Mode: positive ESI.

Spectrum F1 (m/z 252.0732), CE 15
Big peaks [>40%]: 162.079 [C7H8N5+ (C2H2O4 lost)]. Mid-size peaks [10-40%]: 119.037, 121.051, 135.066 [C6H7N4+], 136.061, 148.064, 160.060, 163.077, 188.054, 188.059, 192.050. Small peaks [<10%]: 150.974, 150.997, 160.064, 172.136, 192.055, 194.912, 210.087.
ID: Ion formula probably C9H10N5O4+. (p = 0.57). tR 1.3 min.
Chance of each structure for C9H9N5O4 [M+H]+: 0.38 2-(9H-purin-6-ylamino)butanedioic acid, O=C(O)CC(Nc1ncnc2[nH]cnc12)C(=O)O; 0.62 none of these

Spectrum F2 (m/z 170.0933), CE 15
Big peaks [>40%]: 100.075 [C5H10NO+ (C2H2N2O lost)], 156.064, 170.093 [precursor]. Mid-size peaks [10-40%]: 101.077, 111.043 [C6H7O2+ (CH5N3 lost)], 118.923, 130.064, 133.049, 139.036, 154.121. Small peaks [<10%]: 110.034 [C4H4N3O+ (C3H8O lost)], 111.056 [C5H7N2O+ (C2H5NO lost)], 125.063, 136.934, 140.071, 142.099, 155.055, 158.095.
ID: Ion C7H12N3O2+, likely [M+H]+ of C7H11N3O2; structure open. This scan alone may not settle the call. (p = 0.87). tR 1.3 min.

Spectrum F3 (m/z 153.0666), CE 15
Big peaks [>40%]: 108.046, 110.060 [C6H8NO+ (HNCO lost)], 136.039 [C7H6NO2+ (NH3 lost)], 153.067 [precursor]. Mid-size peaks [10-40%]: 108.001, 109.045, 111.044 [C6H7O2+ (CH2N2 lost)], 111.066, 122.025 [C6H4NO2+ (CH5N lost)], 136.011. Small peaks [<10%]: 109.040 [C5H5N2O+ (C2H4O lost)], 136.075.
ID: [M+H]+ of C7H8N2O2, probably N1-Methyl-2-pyridone-5-carboxamide, Cn1cc(C(N)=O)ccc1=O. Class: Pyridines and derivatives. (p = 0.81). tR 1.4 min.
Chance of each structure for C7H8N2O2 [M+H]+: 0.81 N1-Methyl-2-pyridone-5-carboxamide, Cn1cc(C(N)=O)ccc1=O; 0.19 none of these

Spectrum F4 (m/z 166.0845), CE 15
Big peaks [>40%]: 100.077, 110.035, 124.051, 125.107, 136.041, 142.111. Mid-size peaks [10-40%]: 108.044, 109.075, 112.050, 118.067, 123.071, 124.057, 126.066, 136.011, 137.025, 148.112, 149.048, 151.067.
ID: Ion formula probably C7H13NNaO2+. Another ion of the same compound would help confirm this. Much of the strong signal is not assigned to this ion. tR 1.4 min.

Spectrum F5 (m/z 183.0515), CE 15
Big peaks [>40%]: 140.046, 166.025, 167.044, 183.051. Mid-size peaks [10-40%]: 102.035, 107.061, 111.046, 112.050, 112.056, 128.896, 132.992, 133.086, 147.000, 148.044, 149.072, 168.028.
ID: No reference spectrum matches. No formula scored well. Losses from the precursor: NH3 to 166.025, HNCO to 140.046. tR 1.4 min.

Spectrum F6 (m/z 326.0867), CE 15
Big peaks [>40%]: 136.062 [C4H10NO4+], 150.055 [C8H8NO2+]. Mid-size peaks [10-40%]: 122.061 [C7H8NO+], 151.057. Small peaks [<10%]: 121.028 [C7H5O2+], 133.030 [C8H5O2+], 144.085, 149.071, 149.190, 151.062, 152.063, 157.898, 176.996, 220.996.
ID: Ion formula probably C14H16NO8+. (p = 0.82). tR 1.5 min.

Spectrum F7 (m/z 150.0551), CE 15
Big peaks [>40%]: 108.046 [C6H6NO+ (C2H2O lost)], 110.061. Mid-size peaks [10-40%]: 109.052, 122.026, 135.055, 136.039 [C7H6NO2+ (CH2 lost)]. Small peaks [<10%]: 104.034, 109.041, 110.035, 111.064, 121.040, 123.027, 126.054, 136.044, 136.058.
ID: Ion formula probably C8H8NO2+. This scan alone may not settle the call. (p = 0.84). tR 1.5 min.
Chance of each structure for C8H7NO2 [M+H]+: 0.13 2H-oxepino[4,5-b][1,4]oxazine, C1=CC2=C(C=CO1)OCC=N2; 0.10 1H-pyrido[2,1-c][1,4]oxazin-8-one, O=c1ccn2c(c1)COC=C2; 0.07 4-hydroxy-5,6-dihydrocyclopenta[c]pyridin-7-one, O=C1CCc2c(O)cncc21; 0.04 2-pyridin-1-ium-1-ylprop-2-enoate, C=C(C(=O)[O-])[n+]1ccccc1; 0.66 none of these

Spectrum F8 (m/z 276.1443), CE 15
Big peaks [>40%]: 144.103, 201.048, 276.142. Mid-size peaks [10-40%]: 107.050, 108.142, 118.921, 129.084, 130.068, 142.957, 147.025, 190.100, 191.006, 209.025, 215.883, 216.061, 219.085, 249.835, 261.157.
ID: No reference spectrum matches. No formula scored well. Losses from the precursor: C5H8O4 to 144.103. Small ions: 144.103 C7H14NO2+. tR 1.5 min.

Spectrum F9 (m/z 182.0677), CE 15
Big peaks [>40%]: 148.040, 165.040 [C6H5N4O2+ (NH3 lost)], 167.045. Mid-size peaks [10-40%]: 111.051, 115.967, 124.051 [C5H6N3O+ (CH2N2O lost)], 126.030 [C4H4N3O2+ (C2H4N2 lost)], 137.045 [C5H5N4O+ (CH3NO lost)], 140.047 [C5H6N3O2+ (CH2N2 lost)], 155.055, 156.064, 164.057 [C6H6N5O+ (H2O lost)], 166.048, 182.070. Small peaks [<10%]: 110.035 [C4H4N3O+ (C2H4N2O lost)], 145.026, 152.010, 169.048.
ID: Ion formula probably C6H8N5O2+. (p = 0.80). tR 1.6 min.

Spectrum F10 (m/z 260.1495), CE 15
Big peaks [>40%]: 144.102 [C7H14NO2+], 260.151 [precursor]. Mid-size peaks [10-40%]: 123.971, 129.078, 251.116. Small peaks [<10%]: 107.050 [C7H7O+], 116.016, 128.064, 130.965, 137.976, 144.178, 167.040, 169.064, 175.046, 180.033, 183.056, 219.076, 241.113.
ID: Ion formula probably C12H22NO5+. (p = 0.54). tR 1.7 min.

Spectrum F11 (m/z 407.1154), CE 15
Big peaks [>40%]: 231.085 [C8H16NaO6+]. Mid-size peaks [10-40%]: 407.114 [precursor]. Small peaks [<10%]: 117.006, 134.061, 220.980, 221.000, 221.985, 227.015 [C7H8NaO7+], 231.230, 232.087, 291.286.
ID: Ion formula probably C14H24NaO12+. This scan alone may not settle the call. (p = 0.69). tR 1.7 min.

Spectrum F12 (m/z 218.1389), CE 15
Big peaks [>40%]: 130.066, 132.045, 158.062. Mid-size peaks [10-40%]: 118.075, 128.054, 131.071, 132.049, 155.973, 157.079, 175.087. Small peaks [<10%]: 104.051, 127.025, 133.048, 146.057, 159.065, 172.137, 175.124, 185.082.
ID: Ion formula probably C10H20NO4+. The call may need more than this one scan. Much of the strong signal is not assigned to this ion. tR 1.7 min.

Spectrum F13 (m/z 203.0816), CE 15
Big peaks [>40%]: 130.066 [C9H8N+ (C2H3NO2 lost)]. Mid-size peaks [10-40%]: 131.072, 157.075, 157.081. Small peaks [<10%]: 103.058, 115.052, 128.064, 129.058, 132.082 [C9H10N+ (C2HNO2 lost)], 134.064, 144.067, 149.909, 154.036, 158.041, 170.065, 183.025, 189.113.
ID: Ion C11H11N2O2+, likely [M+H]+ of C11H10N2O2; structure open. (p = 0.82). tR 1.7 min.

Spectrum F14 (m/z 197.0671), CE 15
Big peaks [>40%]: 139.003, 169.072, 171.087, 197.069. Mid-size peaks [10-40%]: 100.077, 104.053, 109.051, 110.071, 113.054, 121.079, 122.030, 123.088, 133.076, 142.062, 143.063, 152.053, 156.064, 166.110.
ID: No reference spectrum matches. No formula scored well. Losses from the precursor: CO to 169.072. tR 1.7 min.

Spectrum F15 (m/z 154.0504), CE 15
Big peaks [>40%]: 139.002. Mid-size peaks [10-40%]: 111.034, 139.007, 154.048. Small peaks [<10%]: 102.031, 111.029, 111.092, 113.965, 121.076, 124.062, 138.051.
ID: Composition C7H8NO3+; not identified further. This scan alone may not settle the call. Much of the strong signal is not assigned to this ion. tR 1.8 min.

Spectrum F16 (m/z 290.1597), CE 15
Big peaks [>40%]: 101.060 [C5H9O2+], 129.054 [C6H9O3+], 129.103, 290.158 [precursor]. Mid-size peaks [10-40%]: 100.040 [C4H6NO2+], 103.039 [C4H7O3+], 109.090, 118.087 [C5H12NO2+], 144.099, 144.103 [C7H14NO2+], 145.063, 148.076 [C9H10NO+], 148.932, 175.108, 213.070, 213.076 [C10H13O5+ (C3H11NO lost)], 226.120, 231.084.
ID: Ion formula probably C13H24NO6+. This scan alone may not settle the call. (p = 0.80). tR 1.8 min.

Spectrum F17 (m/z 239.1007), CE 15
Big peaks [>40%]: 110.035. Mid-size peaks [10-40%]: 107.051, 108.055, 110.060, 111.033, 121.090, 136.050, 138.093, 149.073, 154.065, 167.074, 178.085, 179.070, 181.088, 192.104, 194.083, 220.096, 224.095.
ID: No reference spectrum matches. Formula candidates: C11H15N2O4+, score 0.44. Small ions: 138.093 C8H12NO+. tR 1.8 min.

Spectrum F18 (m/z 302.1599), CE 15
Big peaks [>40%]: 127.039 [C6H7O3+], 302.158 [precursor]. Mid-size peaks [10-40%]: 113.060 [C6H9O2+], 144.102 [C7H14NO2+], 225.078 [C11H13O5+ (C3H11NO lost)], 302.164. Small peaks [<10%]: 124.008, 129.082, 135.091, 139.044, 165.073, 166.981, 184.991, 197.080 [C10H13O4+], 198.088, 212.974, 243.082, 243.089.
ID: Ion formula probably C14H24NO6+. This scan alone may not settle the call. (p = 0.80). tR 1.9 min.

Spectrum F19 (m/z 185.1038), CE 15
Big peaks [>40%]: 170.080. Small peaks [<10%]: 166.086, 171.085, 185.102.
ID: Composition C7H13N4O2+; not identified further. This scan alone may not settle the call. (p = 0.94). tR 1.9 min.

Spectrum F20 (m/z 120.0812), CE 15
Big peaks [>40%]: 103.055 [C8H7+ (NH3 lost)], 120.081 [precursor]. Mid-size peaks [10-40%]: 104.056, 104.060, 118.067. Small peaks [<10%]: 102.046, 104.048.
ID: Ion formula probably C8H10N+. This scan alone may not settle the call. (p = 0.90). tR 1.9 min.

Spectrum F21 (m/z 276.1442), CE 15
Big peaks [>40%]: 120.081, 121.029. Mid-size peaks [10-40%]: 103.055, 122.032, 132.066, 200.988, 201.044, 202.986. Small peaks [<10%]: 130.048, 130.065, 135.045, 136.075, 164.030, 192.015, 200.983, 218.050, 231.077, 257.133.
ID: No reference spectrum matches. No formula scored well. Small ions: 132.066 C5H10NO3+, 130.065 C9H8N+, 103.055 C8H7+. tR 1.9 min.

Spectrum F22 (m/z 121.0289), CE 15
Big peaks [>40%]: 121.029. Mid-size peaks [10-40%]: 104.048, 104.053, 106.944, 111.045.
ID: Composition C7H5O2+; not identified further. May be an in-source fragment. tR 1.9 min.

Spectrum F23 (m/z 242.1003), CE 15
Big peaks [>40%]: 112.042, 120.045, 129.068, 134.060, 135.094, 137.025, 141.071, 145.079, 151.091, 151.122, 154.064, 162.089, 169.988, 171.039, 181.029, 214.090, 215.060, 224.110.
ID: Ion formula probably C9H17NNaO5+. Another ion of the same compound would help confirm this. Much of the strong signal is not assigned to this ion. tR 2.0 min.

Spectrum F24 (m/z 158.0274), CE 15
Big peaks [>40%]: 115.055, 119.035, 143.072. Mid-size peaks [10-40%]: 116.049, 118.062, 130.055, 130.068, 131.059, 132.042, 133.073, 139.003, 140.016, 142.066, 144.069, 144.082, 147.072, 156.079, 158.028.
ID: Composition C6H8NO2S+; not identified further. This scan alone may not settle the call. Much of the strong signal is not assigned to this ion. tR 2.0 min.

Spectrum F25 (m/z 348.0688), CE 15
Big peaks [>40%]: 132.045 [C8H6NO+], 172.036 [C8H7NNaO2+], 176.071 [C10H10NO2+]. Mid-size peaks [10-40%]: 104.050 [C7H6N+], 125.071, 348.069 [precursor]. Small peaks [<10%]: 129.070 [C10H9+], 133.047, 139.954, 143.074, 144.103, 146.062, 155.068, 171.079 [C10H12NaO+], 174.055 [C10H8NO2+], 220.977, 225.073, 241.100.
ID: Ion C14H15NNaO8+, likely [M+Na]+ of C14H15NO8; structure open. Class: Organooxygen compounds. This scan alone may not settle the call. (p = 0.72). tR 2.0 min.

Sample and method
Instrument: Waters SYNAPT G2-S
